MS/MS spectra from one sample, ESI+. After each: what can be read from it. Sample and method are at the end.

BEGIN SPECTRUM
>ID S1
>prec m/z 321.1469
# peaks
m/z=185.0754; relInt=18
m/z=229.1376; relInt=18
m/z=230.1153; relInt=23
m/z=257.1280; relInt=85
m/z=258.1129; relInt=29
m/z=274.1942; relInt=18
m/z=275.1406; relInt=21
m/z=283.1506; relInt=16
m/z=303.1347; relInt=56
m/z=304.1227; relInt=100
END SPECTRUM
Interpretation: Ion formula probably C16H21N2O5+. A better scan would help confirm this. RT = 3.4 min

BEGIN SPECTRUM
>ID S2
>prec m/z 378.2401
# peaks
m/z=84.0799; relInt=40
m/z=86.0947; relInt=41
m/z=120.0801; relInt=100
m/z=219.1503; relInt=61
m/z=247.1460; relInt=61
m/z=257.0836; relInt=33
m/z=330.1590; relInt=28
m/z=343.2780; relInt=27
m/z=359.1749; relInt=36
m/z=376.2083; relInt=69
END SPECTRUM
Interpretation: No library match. No formula scored well. By mass alone: 120.0801 C8H10N+, 84.0799 C5H10N+. Often a marker: 120.0801 (phenylalanine immonium), 84.0799 (lysine or pipecolate immonium); isomers are possible. RT = 3.3 min

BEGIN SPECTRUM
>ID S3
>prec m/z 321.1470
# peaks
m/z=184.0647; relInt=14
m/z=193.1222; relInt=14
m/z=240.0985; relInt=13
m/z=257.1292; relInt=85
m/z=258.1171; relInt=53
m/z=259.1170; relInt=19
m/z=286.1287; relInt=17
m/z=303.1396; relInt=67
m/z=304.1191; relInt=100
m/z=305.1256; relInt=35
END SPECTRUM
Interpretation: Ion formula probably C16H21N2O5+. A better scan would help confirm this. RT = 3.4 min

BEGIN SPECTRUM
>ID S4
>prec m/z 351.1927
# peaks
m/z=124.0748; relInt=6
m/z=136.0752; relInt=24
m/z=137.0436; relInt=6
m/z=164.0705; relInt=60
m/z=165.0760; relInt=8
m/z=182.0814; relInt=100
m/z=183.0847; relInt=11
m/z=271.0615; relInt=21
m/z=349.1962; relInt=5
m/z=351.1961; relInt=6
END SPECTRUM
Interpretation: C18H27N2O5+; most likely C18H26N2O5 as [M+H]+. No structure assigned. A better scan would help confirm this. RT = 3.6 min

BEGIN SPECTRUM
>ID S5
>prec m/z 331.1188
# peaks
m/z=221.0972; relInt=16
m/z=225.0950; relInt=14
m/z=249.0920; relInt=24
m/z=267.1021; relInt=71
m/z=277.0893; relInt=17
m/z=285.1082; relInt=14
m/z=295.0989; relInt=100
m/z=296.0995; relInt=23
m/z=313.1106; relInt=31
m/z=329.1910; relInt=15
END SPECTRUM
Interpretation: Assigned ions: 267.1021 C17H15O3+, 249.0920 C17H13O2+, 221.0972 C16H13O+. Composition C18H19O6+; not identified further. RT = 3.5 min

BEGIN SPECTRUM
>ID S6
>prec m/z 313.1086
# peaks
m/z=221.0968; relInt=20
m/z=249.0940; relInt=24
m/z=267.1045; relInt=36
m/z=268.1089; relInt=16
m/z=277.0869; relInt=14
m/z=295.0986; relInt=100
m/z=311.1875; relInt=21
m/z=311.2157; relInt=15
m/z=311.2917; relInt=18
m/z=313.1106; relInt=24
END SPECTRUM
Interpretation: Fragment formulas: 277.0869 C18H13O3+, 221.0968 C16H13O+. Composition C18H17O5+; not identified further. RT = 3.5 min

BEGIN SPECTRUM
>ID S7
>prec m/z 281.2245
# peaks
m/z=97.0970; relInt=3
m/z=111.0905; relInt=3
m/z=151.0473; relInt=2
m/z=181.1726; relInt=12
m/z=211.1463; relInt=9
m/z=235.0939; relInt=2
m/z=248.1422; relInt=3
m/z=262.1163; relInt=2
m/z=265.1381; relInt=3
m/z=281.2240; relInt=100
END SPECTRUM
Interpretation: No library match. No formula scored well. RT = 3.4 min

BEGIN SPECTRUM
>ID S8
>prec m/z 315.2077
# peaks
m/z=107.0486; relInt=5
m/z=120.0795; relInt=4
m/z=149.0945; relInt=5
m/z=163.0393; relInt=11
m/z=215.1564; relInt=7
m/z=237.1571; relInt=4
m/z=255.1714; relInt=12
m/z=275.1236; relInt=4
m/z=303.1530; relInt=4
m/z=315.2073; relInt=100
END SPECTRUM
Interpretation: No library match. No formula scored well. RT = 3.4 min

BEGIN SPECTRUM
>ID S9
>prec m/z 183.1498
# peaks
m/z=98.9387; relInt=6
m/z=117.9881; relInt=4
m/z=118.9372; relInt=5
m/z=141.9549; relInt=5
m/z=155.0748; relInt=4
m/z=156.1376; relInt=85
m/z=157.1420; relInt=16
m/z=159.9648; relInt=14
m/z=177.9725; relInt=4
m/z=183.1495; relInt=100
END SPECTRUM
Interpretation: C10H19N2O+; most likely C10H18N2O as [M+H]+. No structure assigned. A better scan would help confirm this. RT = 3.5 min

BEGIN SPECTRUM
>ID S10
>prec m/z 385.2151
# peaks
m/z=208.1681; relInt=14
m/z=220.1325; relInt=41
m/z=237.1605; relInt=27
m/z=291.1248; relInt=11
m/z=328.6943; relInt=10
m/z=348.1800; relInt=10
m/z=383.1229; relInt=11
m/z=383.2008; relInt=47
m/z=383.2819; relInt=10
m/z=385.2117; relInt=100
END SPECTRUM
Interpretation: Ion formula probably C22H29N2O4+. A better scan would help confirm this. RT = 3.3 min

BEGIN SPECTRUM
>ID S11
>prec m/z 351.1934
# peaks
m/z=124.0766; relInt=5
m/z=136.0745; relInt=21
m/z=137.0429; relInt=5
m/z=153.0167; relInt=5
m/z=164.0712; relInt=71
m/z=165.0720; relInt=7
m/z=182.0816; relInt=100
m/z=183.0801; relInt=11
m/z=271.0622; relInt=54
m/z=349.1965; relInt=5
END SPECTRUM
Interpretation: C18H27N2O5+; most likely C18H26N2O5 as [M+H]+. No structure assigned. A better scan would help confirm this. RT = 3.6 min

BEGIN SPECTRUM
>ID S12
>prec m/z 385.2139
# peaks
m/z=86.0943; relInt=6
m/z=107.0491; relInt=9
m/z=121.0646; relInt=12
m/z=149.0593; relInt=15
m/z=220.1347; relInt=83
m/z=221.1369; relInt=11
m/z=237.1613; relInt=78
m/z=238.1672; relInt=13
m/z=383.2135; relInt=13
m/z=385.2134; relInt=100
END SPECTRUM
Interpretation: Ion formula probably C22H29N2O4+. A better scan would help confirm this. RT = 3.5 min

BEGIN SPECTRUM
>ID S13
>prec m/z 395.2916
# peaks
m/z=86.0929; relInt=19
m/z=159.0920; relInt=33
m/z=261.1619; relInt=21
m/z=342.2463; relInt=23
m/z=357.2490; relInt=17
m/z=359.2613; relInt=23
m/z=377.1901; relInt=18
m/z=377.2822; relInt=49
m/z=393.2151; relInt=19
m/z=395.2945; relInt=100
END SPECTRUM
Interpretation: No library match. No formula scored well. RT = 3.6 min

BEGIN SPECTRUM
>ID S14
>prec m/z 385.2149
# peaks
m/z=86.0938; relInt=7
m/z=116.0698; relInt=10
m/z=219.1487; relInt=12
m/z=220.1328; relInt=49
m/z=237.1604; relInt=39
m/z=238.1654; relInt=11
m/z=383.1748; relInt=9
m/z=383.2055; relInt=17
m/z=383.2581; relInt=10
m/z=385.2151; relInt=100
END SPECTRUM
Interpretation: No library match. No formula scored well. By mass alone: 116.0698 C5H10NO2+. RT = 3.3 min

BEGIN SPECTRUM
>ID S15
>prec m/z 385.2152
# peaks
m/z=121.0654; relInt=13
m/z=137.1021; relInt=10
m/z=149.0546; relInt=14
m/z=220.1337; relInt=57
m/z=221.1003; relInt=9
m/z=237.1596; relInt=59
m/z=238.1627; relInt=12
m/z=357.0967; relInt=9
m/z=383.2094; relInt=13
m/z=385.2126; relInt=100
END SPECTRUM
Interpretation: Ion formula probably C22H29N2O4+. A better scan would help confirm this. RT = 3.5 min

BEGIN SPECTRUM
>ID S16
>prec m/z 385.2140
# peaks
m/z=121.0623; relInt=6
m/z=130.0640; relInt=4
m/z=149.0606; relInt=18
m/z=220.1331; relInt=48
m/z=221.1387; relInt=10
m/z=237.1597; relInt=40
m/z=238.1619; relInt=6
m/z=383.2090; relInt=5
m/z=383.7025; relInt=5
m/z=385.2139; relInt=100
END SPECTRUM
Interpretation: Ion formula probably C22H29N2O4+. A better scan would help confirm this. RT = 3.5 min

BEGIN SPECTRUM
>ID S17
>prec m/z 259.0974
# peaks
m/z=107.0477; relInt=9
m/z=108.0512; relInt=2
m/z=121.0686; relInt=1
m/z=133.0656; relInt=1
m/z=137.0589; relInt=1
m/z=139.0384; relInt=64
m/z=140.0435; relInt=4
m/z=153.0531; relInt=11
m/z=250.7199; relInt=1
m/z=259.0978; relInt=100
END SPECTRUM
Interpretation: Composition C15H15O4+; not identified further. A better scan would help confirm this. RT = 3.6 min

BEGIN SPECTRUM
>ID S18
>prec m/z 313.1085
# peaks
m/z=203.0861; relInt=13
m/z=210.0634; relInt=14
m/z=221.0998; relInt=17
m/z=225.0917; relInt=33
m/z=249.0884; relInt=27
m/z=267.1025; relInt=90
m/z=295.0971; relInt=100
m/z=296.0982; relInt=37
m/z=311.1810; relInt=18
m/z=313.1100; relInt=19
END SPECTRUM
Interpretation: Composition C18H17O5+; not identified further. A better scan would help confirm this. RT = 3.5 min

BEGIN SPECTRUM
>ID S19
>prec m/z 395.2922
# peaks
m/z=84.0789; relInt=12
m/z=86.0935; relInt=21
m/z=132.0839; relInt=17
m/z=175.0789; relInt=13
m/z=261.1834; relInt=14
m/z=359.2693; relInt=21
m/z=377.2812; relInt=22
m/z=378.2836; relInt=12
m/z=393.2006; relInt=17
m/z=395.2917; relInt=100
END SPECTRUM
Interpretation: Assigned ions: 377.2812 C22H37N2O3+, 359.2693 C22H35N2O2+. Ion formula probably C22H39N2O4+. RT = 3.5 min

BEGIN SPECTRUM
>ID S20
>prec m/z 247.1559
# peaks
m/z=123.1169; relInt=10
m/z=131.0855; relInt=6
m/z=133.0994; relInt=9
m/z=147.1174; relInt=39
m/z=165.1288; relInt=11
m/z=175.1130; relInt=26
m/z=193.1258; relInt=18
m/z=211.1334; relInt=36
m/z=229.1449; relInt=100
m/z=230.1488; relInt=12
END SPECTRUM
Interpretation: Ion formula probably C12H23O5+. A better scan would help confirm this. RT = 3.4 min

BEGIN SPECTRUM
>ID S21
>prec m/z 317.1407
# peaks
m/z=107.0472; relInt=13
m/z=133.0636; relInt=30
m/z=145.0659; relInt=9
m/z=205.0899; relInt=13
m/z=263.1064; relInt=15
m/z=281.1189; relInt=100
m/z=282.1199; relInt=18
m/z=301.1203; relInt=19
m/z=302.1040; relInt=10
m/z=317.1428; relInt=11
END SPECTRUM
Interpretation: Ion formula probably C18H21O5+. A better scan would help confirm this. RT = 3.3 min

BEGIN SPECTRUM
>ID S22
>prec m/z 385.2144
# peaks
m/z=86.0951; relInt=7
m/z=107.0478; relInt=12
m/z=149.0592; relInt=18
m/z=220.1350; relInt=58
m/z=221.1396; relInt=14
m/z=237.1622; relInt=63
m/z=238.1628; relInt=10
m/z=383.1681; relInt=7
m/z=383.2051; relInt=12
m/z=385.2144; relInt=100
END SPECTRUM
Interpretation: Ion formula probably C22H29N2O4+. A better scan would help confirm this. RT = 3.4 min

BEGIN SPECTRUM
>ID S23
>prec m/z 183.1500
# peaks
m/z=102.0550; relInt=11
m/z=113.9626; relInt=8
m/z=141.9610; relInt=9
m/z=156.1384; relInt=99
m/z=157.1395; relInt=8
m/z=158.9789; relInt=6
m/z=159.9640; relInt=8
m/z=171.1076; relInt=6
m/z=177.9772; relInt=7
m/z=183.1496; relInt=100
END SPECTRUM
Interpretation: C10H19N2O+; most likely C10H18N2O as [M+H]+. No structure assigned. RT = 3.5 min

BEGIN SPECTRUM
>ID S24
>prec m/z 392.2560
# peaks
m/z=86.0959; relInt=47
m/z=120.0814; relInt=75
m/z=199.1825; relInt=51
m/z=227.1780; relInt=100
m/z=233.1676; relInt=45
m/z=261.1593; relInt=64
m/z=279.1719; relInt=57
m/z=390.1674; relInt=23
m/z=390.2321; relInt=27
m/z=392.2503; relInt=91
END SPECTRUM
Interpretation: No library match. Formula candidates: C21H34N3O4+ (60% of fragment height). By mass alone: 120.0814 C8H10N+, 86.0959 C5H12N+. Often a marker: 120.0814 (phenylalanine immonium), 86.0959 (leucine or isoleucine immonium); isomers are possible. RT = 3.4 min

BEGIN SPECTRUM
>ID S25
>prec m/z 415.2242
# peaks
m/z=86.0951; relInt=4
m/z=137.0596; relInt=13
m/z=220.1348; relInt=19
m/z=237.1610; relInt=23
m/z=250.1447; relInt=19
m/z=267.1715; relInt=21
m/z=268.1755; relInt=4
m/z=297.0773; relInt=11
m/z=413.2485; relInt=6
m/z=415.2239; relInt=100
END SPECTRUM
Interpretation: Composition C23H31N2O5+; not identified further. A better scan would help confirm this. RT = 3.4 min

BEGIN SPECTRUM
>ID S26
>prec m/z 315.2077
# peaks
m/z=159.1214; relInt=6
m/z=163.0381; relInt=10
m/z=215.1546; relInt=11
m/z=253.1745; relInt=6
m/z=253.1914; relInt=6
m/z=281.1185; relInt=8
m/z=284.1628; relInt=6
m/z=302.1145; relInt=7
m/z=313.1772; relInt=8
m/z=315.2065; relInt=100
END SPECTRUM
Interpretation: Assigned ions: 284.1628 C18H22NO2+, 215.1546 C14H19N2+. Ion formula probably C19H27N2O2+. RT = 3.4 min

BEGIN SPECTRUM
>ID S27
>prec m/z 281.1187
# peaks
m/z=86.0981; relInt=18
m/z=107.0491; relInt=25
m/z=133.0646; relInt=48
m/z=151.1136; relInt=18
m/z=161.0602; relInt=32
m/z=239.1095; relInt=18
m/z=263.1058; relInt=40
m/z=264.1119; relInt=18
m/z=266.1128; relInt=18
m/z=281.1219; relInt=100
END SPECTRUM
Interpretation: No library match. No formula scored well. Mass differences fit H2O to 263.1058. RT = 3.3 min

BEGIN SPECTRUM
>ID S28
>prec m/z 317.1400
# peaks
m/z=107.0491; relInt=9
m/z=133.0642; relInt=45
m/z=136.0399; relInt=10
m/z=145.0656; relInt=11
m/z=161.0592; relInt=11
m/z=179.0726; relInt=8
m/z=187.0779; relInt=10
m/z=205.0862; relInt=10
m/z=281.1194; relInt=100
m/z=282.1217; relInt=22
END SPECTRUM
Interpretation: Ion formula probably C18H21O5+. A better scan would help confirm this. RT = 3.3 min

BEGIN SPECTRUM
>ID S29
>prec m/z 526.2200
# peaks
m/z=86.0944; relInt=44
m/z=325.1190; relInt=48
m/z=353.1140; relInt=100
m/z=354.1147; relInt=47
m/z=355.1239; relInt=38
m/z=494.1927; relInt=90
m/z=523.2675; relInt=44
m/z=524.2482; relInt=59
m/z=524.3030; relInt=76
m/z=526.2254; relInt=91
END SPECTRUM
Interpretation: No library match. No formula scored well. Mass differences fit CH4O to 494.1927. RT = 3.4 min

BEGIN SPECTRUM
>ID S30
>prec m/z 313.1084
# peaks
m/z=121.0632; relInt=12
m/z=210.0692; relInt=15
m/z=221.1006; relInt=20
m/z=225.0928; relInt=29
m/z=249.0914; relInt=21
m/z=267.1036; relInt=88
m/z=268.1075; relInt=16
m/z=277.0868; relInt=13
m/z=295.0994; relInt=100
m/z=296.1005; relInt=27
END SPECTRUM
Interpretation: Composition C18H17O5+; not identified further. A better scan would help confirm this. RT = 3.5 min

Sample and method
Source: Mus musculus
Acquired on: maXis
Preparation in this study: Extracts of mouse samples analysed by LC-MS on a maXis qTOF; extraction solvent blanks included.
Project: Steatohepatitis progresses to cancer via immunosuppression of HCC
Tags: HCC, NAFLD, NASH
MassIVE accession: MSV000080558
